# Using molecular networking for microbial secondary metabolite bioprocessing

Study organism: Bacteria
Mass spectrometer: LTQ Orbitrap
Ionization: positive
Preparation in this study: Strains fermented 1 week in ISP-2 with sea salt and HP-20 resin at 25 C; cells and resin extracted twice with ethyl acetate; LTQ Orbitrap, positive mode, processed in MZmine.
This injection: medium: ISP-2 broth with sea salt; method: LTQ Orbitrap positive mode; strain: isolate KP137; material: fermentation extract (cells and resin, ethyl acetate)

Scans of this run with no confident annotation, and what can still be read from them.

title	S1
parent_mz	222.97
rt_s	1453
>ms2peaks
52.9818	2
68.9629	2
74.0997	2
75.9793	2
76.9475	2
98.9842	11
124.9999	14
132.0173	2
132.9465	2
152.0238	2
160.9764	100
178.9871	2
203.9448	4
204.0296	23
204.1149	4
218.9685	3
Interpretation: Reads as calcium adduct ion (CaC8H6NO2Cl+).

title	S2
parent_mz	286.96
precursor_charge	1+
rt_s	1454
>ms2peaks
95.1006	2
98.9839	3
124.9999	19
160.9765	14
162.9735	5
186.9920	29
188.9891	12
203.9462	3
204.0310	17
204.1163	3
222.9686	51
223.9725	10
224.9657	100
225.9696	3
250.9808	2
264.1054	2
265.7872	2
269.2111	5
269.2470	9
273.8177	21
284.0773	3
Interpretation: Reads as inorganic or metal-containing ion.

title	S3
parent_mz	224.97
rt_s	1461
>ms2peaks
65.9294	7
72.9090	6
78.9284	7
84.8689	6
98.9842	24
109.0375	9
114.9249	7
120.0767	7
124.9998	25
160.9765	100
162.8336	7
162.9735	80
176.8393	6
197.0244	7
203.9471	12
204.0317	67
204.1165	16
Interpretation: Reads as inorganic or metal-containing ion.

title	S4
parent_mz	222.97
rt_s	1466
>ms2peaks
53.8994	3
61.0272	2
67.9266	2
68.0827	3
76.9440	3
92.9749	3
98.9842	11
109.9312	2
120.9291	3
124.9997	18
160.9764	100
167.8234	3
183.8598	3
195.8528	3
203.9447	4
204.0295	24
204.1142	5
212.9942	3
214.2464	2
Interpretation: Reads as calcium adduct ion (CaC8H6NO2Cl+).

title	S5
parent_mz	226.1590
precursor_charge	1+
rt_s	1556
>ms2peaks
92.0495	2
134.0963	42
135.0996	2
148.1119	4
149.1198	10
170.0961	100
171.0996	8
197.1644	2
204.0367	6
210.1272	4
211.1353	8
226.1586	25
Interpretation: Fragments with one fitting formula: 170.0961 C12H12N+, 134.0963 C9H12N+. No formula scored well. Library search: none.

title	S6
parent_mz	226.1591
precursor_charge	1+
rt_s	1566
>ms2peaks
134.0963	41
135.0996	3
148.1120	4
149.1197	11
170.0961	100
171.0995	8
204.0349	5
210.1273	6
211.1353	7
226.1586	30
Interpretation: Fragments with one fitting formula: 170.0961 C12H12N+, 134.0963 C9H12N+. No formula scored well. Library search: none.

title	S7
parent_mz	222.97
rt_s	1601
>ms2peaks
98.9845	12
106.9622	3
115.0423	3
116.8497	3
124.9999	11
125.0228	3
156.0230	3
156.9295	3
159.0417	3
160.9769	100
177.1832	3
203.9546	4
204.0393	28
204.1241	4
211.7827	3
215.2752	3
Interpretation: Reads as calcium adduct ion (CaC8H6NO2Cl+).

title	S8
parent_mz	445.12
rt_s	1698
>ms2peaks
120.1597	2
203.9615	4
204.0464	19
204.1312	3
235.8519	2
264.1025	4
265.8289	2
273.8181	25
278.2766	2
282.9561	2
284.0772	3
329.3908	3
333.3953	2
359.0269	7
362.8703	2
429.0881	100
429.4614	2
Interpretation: Reads as siloxane background ion.

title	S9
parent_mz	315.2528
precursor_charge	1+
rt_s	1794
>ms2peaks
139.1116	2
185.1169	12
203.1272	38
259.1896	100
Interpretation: No formula scored well. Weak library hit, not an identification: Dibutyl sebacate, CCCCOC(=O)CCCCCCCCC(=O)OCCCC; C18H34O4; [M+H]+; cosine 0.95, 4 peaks.

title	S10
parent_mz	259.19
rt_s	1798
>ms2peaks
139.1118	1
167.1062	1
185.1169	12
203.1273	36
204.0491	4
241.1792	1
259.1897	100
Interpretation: No formula scored well. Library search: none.

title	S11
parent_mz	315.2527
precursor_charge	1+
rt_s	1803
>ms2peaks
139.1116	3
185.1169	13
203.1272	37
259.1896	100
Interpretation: No formula scored well. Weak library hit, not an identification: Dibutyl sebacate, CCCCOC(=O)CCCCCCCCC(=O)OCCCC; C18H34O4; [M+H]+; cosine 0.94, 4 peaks.

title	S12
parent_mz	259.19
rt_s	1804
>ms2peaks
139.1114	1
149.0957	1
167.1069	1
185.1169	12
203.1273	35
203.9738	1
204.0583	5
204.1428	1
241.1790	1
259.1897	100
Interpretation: No formula scored well. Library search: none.

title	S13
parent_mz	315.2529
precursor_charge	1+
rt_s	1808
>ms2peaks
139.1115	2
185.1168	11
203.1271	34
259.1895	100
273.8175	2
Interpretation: No formula scored well. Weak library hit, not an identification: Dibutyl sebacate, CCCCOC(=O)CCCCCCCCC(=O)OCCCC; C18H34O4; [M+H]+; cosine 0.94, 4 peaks.

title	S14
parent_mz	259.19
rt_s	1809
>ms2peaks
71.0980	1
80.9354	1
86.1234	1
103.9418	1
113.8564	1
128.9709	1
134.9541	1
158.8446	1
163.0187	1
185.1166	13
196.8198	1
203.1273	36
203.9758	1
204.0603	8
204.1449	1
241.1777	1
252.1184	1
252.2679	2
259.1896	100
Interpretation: No formula scored well. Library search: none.

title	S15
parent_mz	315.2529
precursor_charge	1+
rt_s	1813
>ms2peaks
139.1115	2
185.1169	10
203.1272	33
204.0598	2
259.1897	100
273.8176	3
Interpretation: No formula scored well. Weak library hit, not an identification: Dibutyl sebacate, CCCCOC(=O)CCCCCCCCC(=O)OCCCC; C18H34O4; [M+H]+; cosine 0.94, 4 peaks.

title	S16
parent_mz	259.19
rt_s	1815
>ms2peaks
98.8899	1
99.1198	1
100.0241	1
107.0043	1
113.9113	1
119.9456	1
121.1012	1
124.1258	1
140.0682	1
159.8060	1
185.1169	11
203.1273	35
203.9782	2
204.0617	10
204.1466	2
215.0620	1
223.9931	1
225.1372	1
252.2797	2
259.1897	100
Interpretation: No formula scored well. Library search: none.

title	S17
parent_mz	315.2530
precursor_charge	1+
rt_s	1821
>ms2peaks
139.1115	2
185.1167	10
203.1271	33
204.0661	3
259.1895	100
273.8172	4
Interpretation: No formula scored well. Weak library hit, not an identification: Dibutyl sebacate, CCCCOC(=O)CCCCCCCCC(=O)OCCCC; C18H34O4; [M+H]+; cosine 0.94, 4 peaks.

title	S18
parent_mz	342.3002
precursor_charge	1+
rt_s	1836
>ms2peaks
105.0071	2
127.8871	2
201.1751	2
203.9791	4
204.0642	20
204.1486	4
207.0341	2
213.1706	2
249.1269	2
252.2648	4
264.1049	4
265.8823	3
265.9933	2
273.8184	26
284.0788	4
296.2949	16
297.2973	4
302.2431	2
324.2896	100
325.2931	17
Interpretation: No formula scored well. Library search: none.

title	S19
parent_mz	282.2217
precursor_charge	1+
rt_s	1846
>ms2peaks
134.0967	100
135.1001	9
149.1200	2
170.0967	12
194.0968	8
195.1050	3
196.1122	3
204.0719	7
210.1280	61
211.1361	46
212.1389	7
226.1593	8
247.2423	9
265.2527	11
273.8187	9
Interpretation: Fragments with one fitting formula: 170.0967 C12H12N+, 134.0967 C9H12N+. No formula scored well. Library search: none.
